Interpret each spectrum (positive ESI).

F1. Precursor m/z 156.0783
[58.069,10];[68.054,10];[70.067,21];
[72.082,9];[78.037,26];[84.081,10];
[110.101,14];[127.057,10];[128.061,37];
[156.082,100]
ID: Low-mass fragments fit 84.081 C5H10N+. Commonly read as 84.081 (lysine or pipecolate immonium), though other structures fit. Eluted at 39.4 min.

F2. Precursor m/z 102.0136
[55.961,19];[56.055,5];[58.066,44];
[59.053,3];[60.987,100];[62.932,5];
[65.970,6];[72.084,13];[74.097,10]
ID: No annotation. Eluted at 40.4 min.

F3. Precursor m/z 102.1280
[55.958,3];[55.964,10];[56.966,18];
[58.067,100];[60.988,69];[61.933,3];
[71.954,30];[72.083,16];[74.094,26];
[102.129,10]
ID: Composition C6H16N+; not identified further. This scan alone may not settle the call. Some main peaks are unassigned, so the spectrum may be mixed. Eluted at 40.3 min.

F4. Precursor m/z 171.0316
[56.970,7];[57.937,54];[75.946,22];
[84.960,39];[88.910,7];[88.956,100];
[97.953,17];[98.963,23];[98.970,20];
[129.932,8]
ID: Likely inorganic or metal-containing ion. Eluted at 40.1 min.

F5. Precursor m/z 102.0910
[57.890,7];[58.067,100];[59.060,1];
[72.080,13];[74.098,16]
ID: Best ion formula, uncertain: C5H12NO+. This spectrum alone may not be enough to confirm it. Some main peaks are unassigned, so the spectrum may be mixed. Eluted at 39.9 min.

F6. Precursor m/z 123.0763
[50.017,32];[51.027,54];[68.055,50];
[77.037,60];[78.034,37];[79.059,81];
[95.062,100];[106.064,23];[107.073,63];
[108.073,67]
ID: No annotation. Eluted at 39.9 min.

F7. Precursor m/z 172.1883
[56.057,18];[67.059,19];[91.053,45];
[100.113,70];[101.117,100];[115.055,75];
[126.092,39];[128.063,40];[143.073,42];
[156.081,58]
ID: Best ion formula, uncertain: C10H23N2+. The selected precursor is its M+1 isotope peak. Eluted at 39.8 min.

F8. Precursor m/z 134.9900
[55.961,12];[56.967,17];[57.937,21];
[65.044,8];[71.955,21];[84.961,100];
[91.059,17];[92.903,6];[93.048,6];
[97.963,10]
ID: Likely inorganic or metal-containing ion. Eluted at 40.1 min.

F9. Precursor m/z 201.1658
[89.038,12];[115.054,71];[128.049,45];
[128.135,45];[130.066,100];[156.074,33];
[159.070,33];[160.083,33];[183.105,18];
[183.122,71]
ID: No annotation. Eluted at 39.1 min.

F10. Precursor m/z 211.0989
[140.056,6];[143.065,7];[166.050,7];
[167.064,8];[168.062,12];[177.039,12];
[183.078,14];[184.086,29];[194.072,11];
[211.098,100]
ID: Best ion formula, uncertain: C12H11N4+. This scan alone may not settle the call. Eluted at 39.7 min.

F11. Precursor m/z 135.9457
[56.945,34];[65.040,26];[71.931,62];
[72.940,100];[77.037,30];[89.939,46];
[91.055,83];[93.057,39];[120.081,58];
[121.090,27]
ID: Mass differences fit CH2O2 + H2O to 71.931. Eluted at 40.5 min.

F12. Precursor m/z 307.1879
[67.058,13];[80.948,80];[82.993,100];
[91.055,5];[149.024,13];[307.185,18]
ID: Composition C16H28NaO4+; not identified further. This scan alone may not settle the call. Eluted at 39.1 min.

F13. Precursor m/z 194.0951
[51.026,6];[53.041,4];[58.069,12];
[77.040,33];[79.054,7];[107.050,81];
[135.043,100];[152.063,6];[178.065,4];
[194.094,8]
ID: Low-mass fragments fit 107.050 C7H7O+, 79.054 C6H7+. Eluted at 40.0 min.

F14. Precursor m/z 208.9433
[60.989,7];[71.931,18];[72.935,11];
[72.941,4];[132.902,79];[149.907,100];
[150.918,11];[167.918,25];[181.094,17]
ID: Likely inorganic or metal-containing ion. Eluted at 40.5 min.

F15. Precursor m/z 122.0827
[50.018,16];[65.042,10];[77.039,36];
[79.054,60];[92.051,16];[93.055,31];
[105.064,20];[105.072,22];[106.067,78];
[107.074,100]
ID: Low-mass fragments fit 93.055 C3H9O3+, 79.054 C6H7+, 77.039 C6H5+. Eluted at 39.6 min.

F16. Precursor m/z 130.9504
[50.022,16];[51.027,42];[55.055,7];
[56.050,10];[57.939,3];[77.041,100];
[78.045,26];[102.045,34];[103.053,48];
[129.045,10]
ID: Unknown. Eluted at 39.2 min.

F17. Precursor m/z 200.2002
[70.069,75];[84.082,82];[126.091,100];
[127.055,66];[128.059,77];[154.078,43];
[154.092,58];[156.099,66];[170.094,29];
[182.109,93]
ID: Low-mass fragments fit 84.082 C5H10N+. Commonly read as 84.082 (lysine or pipecolate immonium), though other structures fit. Eluted at 39.4 min.

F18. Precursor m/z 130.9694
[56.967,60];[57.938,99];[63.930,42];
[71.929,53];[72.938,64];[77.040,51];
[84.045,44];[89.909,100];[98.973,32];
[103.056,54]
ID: Likely inorganic or metal-containing ion. Eluted at 40.2 min.

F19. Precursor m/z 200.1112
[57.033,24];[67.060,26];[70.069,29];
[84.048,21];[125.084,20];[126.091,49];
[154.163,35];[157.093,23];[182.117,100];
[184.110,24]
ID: Low-mass fragments fit 57.033 C3H5O+. Eluted at 39.3 min.

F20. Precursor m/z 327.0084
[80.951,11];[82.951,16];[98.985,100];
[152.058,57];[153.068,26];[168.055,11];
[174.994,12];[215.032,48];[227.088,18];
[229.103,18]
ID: Best ion formula, uncertain: C9H19Cl3O4P+. Eluted at 40.0 min.

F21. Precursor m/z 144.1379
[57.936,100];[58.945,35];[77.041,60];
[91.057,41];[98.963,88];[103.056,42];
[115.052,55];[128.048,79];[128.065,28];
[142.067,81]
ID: Best ion formula, uncertain: C8H18NO+. Some main peaks are unassigned, so the spectrum may be mixed. Eluted at 39.9 min.

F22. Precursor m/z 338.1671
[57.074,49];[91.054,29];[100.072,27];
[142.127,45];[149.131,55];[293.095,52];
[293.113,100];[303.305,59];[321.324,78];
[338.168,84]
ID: Low-mass fragments fit 91.054 C7H7+. Commonly read as 91.054 (benzyl or tropylium), though other structures fit. Eluted at 39.0 min.

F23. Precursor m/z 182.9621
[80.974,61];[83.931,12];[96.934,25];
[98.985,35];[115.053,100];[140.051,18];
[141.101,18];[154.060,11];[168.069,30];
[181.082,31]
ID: No confident match or formula. Eluted at 39.3 min.

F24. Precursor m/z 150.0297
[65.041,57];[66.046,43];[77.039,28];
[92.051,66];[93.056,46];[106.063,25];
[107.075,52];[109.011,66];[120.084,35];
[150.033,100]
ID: No confident match or formula. Eluted at 39.9 min.

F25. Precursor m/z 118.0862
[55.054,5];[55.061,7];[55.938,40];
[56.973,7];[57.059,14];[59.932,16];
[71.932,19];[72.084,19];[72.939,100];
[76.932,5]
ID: Composition C5H12NO2+; not identified further. Some main peaks are unassigned, so the spectrum may be mixed. Eluted at 40.5 min.

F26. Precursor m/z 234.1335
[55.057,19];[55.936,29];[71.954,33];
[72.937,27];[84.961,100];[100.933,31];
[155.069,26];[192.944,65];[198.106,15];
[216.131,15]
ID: Best ion formula, uncertain: C10H20NO5+. This ion alone may not settle the call. Some main peaks are unassigned, so the spectrum may be mixed. Eluted at 40.4 min.

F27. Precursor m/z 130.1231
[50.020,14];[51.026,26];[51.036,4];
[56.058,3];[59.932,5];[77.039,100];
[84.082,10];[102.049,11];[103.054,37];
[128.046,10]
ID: Unassigned. Eluted at 39.1 min.

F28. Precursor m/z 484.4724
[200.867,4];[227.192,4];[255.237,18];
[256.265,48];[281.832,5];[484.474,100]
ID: Best ion formula, uncertain: C30H62NO3+. Eluted at 39.2 min.

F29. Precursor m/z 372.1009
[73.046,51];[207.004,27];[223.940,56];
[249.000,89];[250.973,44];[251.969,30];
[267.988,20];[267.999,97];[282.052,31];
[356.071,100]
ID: Best ion formula, uncertain: C18H18N3O4S+. Some main peaks are unassigned, so the spectrum may be mixed. Eluted at 40.0 min.

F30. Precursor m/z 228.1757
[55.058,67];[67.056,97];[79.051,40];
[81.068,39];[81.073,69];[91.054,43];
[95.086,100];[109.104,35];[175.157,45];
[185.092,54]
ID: Low-mass fragments fit 95.086 C7H11+, 91.054 C7H7+. Commonly read as 91.054 (benzyl or tropylium), though other structures fit. Eluted at 39.2 min.

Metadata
Source given for the study: vinegar
Acquired on: Agilent 5977B,  TripleTOF5600
Material: commercial vinegar
Dataset: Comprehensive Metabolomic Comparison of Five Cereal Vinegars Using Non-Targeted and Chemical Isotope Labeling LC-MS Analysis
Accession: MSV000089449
